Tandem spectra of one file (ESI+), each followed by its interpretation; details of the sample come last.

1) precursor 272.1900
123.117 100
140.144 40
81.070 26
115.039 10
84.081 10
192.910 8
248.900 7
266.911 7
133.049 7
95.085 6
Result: Fragments with one fitting formula: 140.144 C9H18N+, 123.117 C9H15+, 95.085 C7H11+, 84.081 C5H10N+, 81.070 C6H9+. Retention time: 1.9 min.

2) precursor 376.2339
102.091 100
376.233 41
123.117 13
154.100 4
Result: Peaks explained: 123.117 C9H15+, 102.091 C5H12NO+. Ion formula probably C18H34NO7+. Retention time: 1.6 min.

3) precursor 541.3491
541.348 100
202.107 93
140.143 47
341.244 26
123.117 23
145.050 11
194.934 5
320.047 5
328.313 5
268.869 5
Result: Ion formula probably C28H49N2O8+. Retention time: 1.9 min.

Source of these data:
Acquired on: Q-Exactive
Run type: blank
Study: Corn Time Laps II
